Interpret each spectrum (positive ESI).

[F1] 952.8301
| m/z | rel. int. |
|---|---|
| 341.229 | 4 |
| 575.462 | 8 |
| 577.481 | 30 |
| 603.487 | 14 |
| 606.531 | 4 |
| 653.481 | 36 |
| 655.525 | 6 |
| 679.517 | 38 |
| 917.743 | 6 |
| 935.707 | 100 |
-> Best ion formula, uncertain: C61H110NO6+. This scan alone may not settle the call. Much of the strong signal is not assigned to this ion. Eluted at 27.9 min.

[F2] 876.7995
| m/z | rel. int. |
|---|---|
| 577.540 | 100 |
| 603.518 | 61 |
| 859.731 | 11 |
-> Ion formula C55H106NO6+; adduct and structure open. This scan alone may not settle the call. Eluted at 28.0 min.

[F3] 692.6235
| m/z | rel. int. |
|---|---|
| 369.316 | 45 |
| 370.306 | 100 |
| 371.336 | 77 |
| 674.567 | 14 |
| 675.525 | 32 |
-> Best ion formula, uncertain: C47H80NO2+. The selected precursor is its M+2 isotope peak. Eluted at 28.0 min.

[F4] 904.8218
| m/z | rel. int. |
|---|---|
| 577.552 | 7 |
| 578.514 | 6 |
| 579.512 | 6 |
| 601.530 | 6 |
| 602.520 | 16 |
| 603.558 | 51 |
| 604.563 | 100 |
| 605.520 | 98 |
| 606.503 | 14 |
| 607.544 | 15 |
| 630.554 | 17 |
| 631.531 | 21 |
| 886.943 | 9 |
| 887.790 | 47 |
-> Best ion formula, uncertain: C57H108NO6+. The selected precursor is its M+2 isotope peak. Eluted at 28.1 min.

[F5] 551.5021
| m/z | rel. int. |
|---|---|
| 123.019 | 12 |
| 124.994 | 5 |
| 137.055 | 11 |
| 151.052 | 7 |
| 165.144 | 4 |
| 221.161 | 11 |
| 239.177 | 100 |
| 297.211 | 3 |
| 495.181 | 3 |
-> Ion formula C35H67O4+; adduct and structure open. This scan alone may not settle the call. Much of the strong signal is not assigned to this ion. Eluted at 28.1 min.

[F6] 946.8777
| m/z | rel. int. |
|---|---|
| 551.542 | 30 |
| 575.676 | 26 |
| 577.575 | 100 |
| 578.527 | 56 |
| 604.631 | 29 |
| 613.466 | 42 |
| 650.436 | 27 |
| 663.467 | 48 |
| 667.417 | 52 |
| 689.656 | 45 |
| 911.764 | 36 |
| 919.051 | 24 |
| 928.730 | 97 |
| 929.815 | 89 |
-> Best ion formula, uncertain: C60H116NO6+. Eluted at 28.1 min.

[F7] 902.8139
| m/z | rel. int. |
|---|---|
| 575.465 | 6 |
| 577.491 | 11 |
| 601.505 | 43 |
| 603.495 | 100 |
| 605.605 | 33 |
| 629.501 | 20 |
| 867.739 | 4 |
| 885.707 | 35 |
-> Ion formula C57H108NO6+; adduct and structure open. Eluted at 28.2 min.

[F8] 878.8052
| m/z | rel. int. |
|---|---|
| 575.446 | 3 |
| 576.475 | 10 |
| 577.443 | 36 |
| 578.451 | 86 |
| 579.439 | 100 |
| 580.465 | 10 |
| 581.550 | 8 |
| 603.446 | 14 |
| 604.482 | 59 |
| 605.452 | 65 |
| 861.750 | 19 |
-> Best ion formula, uncertain: C55H106NO6+. The selected precursor is its M+2 isotope peak. Eluted at 28.2 min.

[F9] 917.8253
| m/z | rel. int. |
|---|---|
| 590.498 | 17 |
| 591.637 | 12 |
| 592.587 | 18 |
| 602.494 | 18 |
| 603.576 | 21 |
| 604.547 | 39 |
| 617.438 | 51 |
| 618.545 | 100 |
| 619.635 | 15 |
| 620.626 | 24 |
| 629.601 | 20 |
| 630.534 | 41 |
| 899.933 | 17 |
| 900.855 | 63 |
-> Best ion formula, uncertain: C57H109N2O6+. This ion alone may not settle the call. Eluted at 28.2 min.

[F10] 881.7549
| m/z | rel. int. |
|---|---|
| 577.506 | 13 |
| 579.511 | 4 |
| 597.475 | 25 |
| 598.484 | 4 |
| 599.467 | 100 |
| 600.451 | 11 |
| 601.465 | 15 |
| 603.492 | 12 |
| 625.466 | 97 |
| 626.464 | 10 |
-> Best ion formula, uncertain: C55H102NaO6+. This scan alone may not settle the call. Eluted at 28.2 min.

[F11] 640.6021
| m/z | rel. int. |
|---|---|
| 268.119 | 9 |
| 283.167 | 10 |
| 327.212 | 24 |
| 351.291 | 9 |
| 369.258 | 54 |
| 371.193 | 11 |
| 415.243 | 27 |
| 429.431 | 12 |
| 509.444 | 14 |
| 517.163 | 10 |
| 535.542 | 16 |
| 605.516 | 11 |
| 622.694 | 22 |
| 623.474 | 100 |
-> Best ion formula, uncertain: C43H78NO2+. This scan alone may not settle the call. Much of the strong signal is not assigned to this ion. Eluted at 28.3 min.

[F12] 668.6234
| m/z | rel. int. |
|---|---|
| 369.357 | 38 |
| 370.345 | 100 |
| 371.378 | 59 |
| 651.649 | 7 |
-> Best ion formula, uncertain: C45H80NO2+. The selected precursor is its M+2 isotope peak. Eluted at 28.3 min.

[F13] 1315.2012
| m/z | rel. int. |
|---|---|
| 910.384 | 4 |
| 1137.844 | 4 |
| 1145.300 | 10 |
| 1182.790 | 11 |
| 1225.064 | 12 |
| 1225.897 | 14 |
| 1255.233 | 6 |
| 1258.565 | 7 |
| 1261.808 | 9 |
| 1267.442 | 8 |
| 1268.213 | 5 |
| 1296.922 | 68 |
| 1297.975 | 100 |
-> Ion formula C90H156NO4+; adduct and structure open. This ion alone may not settle the call. Much of the strong signal is not assigned to this ion. Eluted at 28.3 min.

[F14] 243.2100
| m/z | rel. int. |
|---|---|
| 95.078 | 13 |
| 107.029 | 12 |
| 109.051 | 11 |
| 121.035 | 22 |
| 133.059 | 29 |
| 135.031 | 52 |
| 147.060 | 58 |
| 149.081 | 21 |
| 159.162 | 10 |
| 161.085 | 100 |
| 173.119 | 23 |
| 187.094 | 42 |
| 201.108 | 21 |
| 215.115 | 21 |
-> Ion formula C18H27+; adduct and structure open. This scan alone may not settle the call. Much of the strong signal is not assigned to this ion. Eluted at 28.4 min.

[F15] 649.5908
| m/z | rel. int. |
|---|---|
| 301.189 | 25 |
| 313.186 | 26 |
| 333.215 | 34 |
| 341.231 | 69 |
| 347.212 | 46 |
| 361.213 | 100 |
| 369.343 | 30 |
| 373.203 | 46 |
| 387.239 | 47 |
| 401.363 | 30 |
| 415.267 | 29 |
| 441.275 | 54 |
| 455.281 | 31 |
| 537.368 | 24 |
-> Best ion formula, uncertain: C45H77O2+. This scan alone may not settle the call. Much of the strong signal is not assigned to this ion. Eluted at 28.4 min.

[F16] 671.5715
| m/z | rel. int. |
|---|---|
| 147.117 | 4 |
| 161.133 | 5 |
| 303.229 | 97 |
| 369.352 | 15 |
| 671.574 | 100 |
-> A weak lead: CE 18:2, C45H76O2, [M+Na]+. Eluted at 28.4 min.

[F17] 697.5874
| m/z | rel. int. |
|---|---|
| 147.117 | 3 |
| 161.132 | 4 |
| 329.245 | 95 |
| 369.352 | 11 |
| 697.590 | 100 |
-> Likely formula C47H78O2 ([M+Na]+, ion C47H78NaO2+). Class: Steroids and steroid derivatives. Eluted at 28.4 min.

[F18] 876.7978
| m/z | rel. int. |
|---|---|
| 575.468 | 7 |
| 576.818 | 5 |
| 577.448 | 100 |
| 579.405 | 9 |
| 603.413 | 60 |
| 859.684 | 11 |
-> Best ion formula, uncertain: C55H106NO6+. This scan alone may not settle the call. Much of the strong signal is not assigned to this ion. Eluted at 28.5 min.

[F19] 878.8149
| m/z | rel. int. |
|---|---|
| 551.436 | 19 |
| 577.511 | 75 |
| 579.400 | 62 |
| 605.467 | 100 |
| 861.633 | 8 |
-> Best ion formula, uncertain: C55H108NO6+. Much of the strong signal is not assigned to this ion. Eluted at 28.5 min.

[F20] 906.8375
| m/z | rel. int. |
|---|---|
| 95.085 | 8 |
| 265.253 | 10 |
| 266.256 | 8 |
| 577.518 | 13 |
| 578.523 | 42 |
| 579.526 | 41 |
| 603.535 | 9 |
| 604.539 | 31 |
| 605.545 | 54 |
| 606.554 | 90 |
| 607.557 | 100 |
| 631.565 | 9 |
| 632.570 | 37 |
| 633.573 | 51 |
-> Best ion formula, uncertain: C57H110NO6+. The selected precursor is its M+2 isotope peak. Eluted at 28.5 min.

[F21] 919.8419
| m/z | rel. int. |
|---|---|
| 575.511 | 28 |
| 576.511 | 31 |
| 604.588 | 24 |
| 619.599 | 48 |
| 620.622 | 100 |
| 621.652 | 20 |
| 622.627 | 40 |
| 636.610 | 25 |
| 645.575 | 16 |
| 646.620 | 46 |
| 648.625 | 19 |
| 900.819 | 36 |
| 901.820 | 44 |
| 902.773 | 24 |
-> Best ion formula, uncertain: C57H111N2O6+. This ion alone may not settle the call. Eluted at 28.6 min.

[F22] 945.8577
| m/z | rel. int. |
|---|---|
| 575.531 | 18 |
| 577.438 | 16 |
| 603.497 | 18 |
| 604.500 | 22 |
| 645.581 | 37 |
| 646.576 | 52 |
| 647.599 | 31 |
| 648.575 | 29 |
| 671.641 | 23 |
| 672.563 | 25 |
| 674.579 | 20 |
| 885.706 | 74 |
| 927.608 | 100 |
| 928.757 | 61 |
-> Ion formula C59H113N2O6+; adduct and structure open. This ion alone may not settle the call. Eluted at 28.7 min.

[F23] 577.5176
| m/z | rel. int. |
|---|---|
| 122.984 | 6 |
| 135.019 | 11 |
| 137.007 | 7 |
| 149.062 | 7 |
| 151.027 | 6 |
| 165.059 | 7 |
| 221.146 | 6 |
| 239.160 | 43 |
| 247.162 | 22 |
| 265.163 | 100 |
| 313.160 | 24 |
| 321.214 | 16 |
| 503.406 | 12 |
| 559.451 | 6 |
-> Ion formula C37H69O4+; adduct and structure open. This scan alone may not settle the call. Much of the strong signal is not assigned to this ion. Eluted at 28.7 min.

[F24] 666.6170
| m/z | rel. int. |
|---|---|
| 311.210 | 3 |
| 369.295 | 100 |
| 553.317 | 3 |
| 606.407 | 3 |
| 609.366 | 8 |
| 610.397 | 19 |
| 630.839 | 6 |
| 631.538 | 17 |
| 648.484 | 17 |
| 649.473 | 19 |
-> Best ion formula, uncertain: C45H80NO2+. This scan alone may not settle the call. Much of the strong signal is not assigned to this ion. Eluted at 28.7 min.

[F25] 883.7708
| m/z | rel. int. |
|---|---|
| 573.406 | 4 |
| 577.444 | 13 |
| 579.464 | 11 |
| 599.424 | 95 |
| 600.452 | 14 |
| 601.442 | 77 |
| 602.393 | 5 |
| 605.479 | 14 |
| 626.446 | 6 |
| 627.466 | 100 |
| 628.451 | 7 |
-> Ion formula C55H104NaO6+; adduct and structure open. This scan alone may not settle the call. Eluted at 28.8 min.

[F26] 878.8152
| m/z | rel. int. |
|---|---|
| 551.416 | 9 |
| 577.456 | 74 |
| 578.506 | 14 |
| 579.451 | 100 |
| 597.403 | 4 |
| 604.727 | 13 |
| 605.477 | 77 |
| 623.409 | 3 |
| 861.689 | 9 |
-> Best ion formula, uncertain: C55H108NO6+. This scan alone may not settle the call. Much of the strong signal is not assigned to this ion. Eluted at 28.9 min.

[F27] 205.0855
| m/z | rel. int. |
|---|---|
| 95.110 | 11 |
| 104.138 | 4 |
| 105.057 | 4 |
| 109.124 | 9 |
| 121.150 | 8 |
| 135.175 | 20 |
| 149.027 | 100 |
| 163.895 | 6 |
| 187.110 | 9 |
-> Best ion formula, uncertain: C12H13O3+. This scan alone may not settle the call. Much of the strong signal is not assigned to this ion. Eluted at 28.9 min.

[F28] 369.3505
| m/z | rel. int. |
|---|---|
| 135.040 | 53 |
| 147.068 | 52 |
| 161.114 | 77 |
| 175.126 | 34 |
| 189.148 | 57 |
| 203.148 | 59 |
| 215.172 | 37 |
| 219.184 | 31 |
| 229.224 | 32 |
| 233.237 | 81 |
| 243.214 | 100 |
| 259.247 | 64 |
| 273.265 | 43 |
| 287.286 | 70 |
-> Best ion formula, uncertain: C27H45+. This scan alone may not settle the call. Much of the strong signal is not assigned to this ion. Eluted at 29.0 min.

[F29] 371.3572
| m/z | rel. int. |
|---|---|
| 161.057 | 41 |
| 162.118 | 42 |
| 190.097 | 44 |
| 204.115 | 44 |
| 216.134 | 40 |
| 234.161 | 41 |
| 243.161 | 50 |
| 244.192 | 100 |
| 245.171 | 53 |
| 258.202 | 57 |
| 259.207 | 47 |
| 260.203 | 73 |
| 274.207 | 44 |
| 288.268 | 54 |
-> Best ion formula, uncertain: C27H45+. The selected precursor is its M+2 isotope peak. Eluted at 29.0 min.

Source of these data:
Source: Homo sapiens
MS platform: LTQ Velos ETD
Study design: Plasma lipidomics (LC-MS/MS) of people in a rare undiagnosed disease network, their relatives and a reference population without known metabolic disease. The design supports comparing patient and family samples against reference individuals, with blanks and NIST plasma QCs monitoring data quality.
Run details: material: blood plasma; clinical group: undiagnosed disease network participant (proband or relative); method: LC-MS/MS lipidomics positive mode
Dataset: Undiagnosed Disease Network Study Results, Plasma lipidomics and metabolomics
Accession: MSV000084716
